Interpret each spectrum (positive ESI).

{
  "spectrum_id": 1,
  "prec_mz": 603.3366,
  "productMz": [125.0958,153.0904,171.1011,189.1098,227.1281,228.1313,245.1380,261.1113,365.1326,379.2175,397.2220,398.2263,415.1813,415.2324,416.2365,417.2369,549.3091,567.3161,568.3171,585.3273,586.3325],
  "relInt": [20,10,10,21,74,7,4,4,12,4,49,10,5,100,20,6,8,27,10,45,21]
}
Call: Mass differences fit H2O to 585.3273, 2 H2O to 567.3161. Tentative composition C30H51O12+. It comes off at 5.1 min.

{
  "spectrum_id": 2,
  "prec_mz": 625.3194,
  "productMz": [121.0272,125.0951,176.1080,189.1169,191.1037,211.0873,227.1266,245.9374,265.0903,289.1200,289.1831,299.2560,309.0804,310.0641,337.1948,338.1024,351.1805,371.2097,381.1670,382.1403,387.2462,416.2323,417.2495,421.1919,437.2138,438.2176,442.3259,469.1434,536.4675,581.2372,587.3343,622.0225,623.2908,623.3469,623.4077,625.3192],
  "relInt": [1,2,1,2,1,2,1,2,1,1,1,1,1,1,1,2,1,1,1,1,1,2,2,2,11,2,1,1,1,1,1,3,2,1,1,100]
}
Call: Tentative composition C30H50NaO12+. A better scan would help confirm this. It comes off at 5.1 min.

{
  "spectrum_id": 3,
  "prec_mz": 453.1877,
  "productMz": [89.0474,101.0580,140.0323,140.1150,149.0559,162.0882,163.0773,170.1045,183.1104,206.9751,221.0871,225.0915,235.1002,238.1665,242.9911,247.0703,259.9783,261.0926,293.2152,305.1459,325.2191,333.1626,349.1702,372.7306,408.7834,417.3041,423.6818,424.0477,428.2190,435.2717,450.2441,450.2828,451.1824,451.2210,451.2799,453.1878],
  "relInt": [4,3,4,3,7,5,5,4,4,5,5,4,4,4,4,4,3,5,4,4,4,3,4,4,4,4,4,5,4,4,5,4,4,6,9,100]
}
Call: Tentative composition C24H30NaO7+. Another ion of the same compound would help confirm this. It comes off at 5.1 min.

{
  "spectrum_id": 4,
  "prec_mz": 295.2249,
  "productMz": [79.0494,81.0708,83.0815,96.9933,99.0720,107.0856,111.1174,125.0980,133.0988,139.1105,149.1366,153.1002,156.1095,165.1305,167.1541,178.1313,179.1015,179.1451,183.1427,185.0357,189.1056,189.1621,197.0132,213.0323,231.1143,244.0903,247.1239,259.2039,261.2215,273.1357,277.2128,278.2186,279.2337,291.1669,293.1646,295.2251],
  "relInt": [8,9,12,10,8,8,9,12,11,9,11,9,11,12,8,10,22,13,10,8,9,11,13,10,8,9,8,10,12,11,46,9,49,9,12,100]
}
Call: Mass differences fit 2 H2O to 259.2039. Ion formula C18H31O3+; adduct and structure open. A better scan would help confirm this. It comes off at 5.2 min.

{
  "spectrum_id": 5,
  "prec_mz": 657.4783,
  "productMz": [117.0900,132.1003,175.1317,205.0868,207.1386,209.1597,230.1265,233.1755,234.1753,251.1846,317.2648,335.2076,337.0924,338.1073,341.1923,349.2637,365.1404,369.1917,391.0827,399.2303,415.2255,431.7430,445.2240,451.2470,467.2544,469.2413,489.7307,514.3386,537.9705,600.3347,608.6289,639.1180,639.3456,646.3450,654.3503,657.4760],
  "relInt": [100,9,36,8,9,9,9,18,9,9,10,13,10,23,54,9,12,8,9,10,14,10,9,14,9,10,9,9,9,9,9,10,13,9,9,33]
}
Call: Tentative composition C33H69O12+. A better scan would help confirm this. It comes off at 5.2 min.

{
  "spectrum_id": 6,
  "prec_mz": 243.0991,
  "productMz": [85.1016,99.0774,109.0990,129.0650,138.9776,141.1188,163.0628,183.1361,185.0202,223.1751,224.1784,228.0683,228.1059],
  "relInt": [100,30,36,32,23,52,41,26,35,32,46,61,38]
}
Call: Small ions: 85.1016 C6H13+. Formula: undetermined. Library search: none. It comes off at 5.2 min.

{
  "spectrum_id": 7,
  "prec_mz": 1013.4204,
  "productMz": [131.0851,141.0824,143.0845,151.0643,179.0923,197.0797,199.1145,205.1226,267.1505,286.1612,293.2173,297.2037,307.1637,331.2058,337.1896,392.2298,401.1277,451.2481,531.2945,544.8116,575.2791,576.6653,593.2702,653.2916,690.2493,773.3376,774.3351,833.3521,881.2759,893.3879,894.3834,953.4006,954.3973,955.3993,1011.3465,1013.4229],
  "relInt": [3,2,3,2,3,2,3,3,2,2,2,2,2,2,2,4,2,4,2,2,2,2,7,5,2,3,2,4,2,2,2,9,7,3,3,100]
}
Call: Mass differences fit C2H4O2 to 953.4006. Tentative composition C46H70NaO23+. A better scan would help confirm this. It comes off at 5.2 min.

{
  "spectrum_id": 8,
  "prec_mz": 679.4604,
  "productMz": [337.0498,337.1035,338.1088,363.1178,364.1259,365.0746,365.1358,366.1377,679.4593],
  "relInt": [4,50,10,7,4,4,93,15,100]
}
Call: Tentative composition C33H68NaO12+. Another ion of the same compound would help confirm this. It comes off at 5.2 min.

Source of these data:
Source: Homo sapiens
Acquired on: maXis
This injection: material: feces
Project: Danone fermentation study
